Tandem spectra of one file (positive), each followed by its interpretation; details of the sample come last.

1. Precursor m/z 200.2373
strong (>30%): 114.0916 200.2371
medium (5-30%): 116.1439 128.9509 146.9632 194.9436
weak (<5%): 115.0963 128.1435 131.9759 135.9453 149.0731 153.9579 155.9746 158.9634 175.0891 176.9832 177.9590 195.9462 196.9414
Best ion formula, uncertain: C13H30N+. RT 93 s.

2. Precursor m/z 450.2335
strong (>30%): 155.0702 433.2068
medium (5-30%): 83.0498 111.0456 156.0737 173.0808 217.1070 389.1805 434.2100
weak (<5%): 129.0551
[M+NH4]+ of C20H32O10, probably 1,4,7,14,17,20-hexaoxacyclohexacosane-8,13,21,26-tetrone, O=C1CCCCC(=O)OCCOCCOC(=O)CCCCC(=O)OCCOCCO1. Likely class: Carboxylic acids and derivatives. Confidence 0.74. RT 96 s.
Ranked candidates for C20H32O10 [M+NH4]+: 1,4,7,14,17,20-hexaoxacyclohexacosane-8,13,21,26-tetrone, O=C1CCCCC(=O)OCCOCCOC(=O)CCCCC(=O)OCCOCCO1: 74%; not listed: 26%
Peaks: 433.2068: C20H33O10+ (loss of NH3); 389.1805: C18H29O9+ (loss of C2H7NO); 217.1070: C10H17O5+; 129.0551: C6H9O3+; 111.0456: C6H7O2+; 83.0498: C5H7O+

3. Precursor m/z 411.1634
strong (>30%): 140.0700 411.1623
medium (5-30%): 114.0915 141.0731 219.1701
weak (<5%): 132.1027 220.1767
The ion is C18H28NaO9+. Another ion of the same compound would help confirm this. RT 92 s.

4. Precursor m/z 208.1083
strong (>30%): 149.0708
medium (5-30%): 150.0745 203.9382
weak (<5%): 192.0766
Ion C10H14N3O2+, likely [M+H]+ of C10H13N3O2; structure open. Confidence 0.73. RT 93 s.
Peaks: 192.0766: C9H10N3O2+ (loss of CH4); 149.0708: C8H9N2O+ (loss of C2H5NO)

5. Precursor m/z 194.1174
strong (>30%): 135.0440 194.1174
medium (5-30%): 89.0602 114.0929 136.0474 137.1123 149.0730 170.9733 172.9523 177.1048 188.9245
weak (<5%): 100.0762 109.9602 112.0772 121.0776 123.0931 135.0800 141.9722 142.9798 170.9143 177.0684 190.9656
The ion is C11H16NO2+. RT 92 s.

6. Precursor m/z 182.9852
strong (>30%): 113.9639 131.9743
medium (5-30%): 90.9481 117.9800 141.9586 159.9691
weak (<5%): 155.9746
Reads as inorganic or metal-containing ion. Confidence 0.80. RT 90 s.

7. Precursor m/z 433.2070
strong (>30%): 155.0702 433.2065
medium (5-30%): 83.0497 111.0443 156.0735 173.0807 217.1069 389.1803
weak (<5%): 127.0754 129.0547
[M+H]+ of C20H32O10; best candidate, uncertain: 1,4,7,14,17,20-hexaoxacyclohexacosane-8,13,21,26-tetrone, O=C1CCCCC(=O)OCCOCCOC(=O)CCCCC(=O)OCCOCCO1. Confidence 0.67. RT 89 s.
Ranked candidates for C20H32O10 [M+H]+: 1,4,7,14,17,20-hexaoxacyclohexacosane-8,13,21,26-tetrone, O=C1CCCCC(=O)OCCOCCOC(=O)CCCCC(=O)OCCOCCO1: 67%; not listed: 33%
Peaks: 433.2065: precursor; 389.1803: C18H29O9+ (loss of C2H4O); 217.1069: C10H17O5+; 129.0547: C6H9O3+; 127.0754: C7H11O2+; 111.0443: C6H7O2+; 83.0497: C5H7O+

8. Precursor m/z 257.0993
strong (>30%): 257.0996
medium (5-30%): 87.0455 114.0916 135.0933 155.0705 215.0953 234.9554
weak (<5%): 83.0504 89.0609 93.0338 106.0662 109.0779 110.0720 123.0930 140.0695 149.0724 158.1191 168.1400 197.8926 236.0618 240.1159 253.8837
The ion is C10H18NaO6+. Another ion of the same compound would help confirm this. RT 96 s.

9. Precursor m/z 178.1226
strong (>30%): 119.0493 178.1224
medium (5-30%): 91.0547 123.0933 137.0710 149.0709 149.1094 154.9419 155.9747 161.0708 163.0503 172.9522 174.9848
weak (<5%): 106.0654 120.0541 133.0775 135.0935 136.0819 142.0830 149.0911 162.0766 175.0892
The ion is C11H16NO+. RT 91 s.

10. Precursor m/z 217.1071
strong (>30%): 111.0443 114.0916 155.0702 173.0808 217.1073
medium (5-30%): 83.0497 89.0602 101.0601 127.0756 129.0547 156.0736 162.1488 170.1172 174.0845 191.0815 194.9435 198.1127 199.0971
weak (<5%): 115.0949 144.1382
Best ion formula, uncertain: C10H17O5+. Likely class: Carboxylic acids and derivatives. Confidence 0.78. RT 93 s.
Peaks: 217.1073: precursor; 199.0971: C10H15O4+ (loss of H2O); 129.0547: C6H9O3+ (loss of C4H8O2); 127.0756: C7H11O2+ (loss of C3H6O3); 111.0443: C6H7O2+; 101.0601: C5H9O2+; 89.0602: C4H9O2+; 83.0497: C5H7O+

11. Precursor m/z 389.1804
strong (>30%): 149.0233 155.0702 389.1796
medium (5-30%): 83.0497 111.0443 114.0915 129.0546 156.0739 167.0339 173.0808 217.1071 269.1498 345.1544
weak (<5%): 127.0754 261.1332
[M+H]+ of C18H28O9; best candidate, uncertain: 1,4,7,14,17-pentaoxacyclotricosane-8,13,18,23-tetrone, O=C1CCCCC(=O)OCCOC(=O)CCCCC(=O)OCCOCCO1. Confidence 0.64. RT 94 s.
Ranked candidates for C18H28O9 [M+H]+: 1,4,7,14,17-pentaoxacyclotricosane-8,13,18,23-tetrone, O=C1CCCCC(=O)OCCOC(=O)CCCCC(=O)OCCOCCO1: 64%; not listed: 36%
Peaks: 389.1796: precursor; 345.1544: C16H25O8+ (loss of C2H4O); 261.1332: C12H21O6+; 217.1071: C10H17O5+; 167.0339: C8H7O4+; 149.0233: C8H5O3+; 129.0546: C6H9O3+; 127.0754: C7H11O2+; 111.0443: C6H7O2+; 83.0497: C5H7O+

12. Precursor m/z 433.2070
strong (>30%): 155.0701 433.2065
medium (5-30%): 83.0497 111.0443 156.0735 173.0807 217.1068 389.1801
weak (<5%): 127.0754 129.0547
[M+H]+ of C20H32O10; best candidate, uncertain: 1,4,7,14,17,20-hexaoxacyclohexacosane-8,13,21,26-tetrone, O=C1CCCCC(=O)OCCOCCOC(=O)CCCCC(=O)OCCOCCO1. Likely class: Carboxylic acids and derivatives. Confidence 0.67. RT 95 s.
Ranked candidates for C20H32O10 [M+H]+: 1,4,7,14,17,20-hexaoxacyclohexacosane-8,13,21,26-tetrone, O=C1CCCCC(=O)OCCOCCOC(=O)CCCCC(=O)OCCOCCO1: 67%; not listed: 33%
Peaks: 433.2065: precursor; 389.1801: C18H29O9+ (loss of C2H4O); 217.1068: C10H17O5+; 129.0547: C6H9O3+; 127.0754: C7H11O2+; 111.0443: C6H7O2+; 83.0497: C5H7O+

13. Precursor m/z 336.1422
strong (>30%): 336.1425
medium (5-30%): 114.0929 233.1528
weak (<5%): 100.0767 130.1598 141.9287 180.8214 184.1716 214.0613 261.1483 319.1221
Ion C16H19N5NaO2+, likely [M+Na]+ of C16H19N5O2; structure open. This scan alone may not settle the call. Confidence 0.78. RT 89 s.
Peaks: 336.1425: precursor; 214.0613: C11H8N3O2+; 114.0929: C6H12NO+; 100.0767: C5H10NO+

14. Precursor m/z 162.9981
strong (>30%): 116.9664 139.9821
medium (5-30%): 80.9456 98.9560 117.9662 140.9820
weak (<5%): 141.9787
Reads as inorganic or metal-containing ion. Confidence 0.80. RT 96 s.

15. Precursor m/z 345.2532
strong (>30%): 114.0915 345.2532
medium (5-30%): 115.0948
Best ion formula, uncertain: C21H33N2O2+. Confidence 0.73. RT 91 s.
Peaks: 345.2532: precursor; 114.0915: C6H12NO+

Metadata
Organism: Homo sapiens
MS platform: Q Exactive
Preparation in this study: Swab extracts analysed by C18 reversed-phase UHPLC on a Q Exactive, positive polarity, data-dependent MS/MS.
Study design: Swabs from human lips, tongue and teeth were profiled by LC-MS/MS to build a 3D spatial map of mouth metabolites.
Method: C18 RP-UHPLC, Q Exactive, positive mode
Material: mouth swab
Title: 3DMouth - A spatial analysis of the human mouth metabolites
Keywords: Human, Swab, Mouth, Teeth
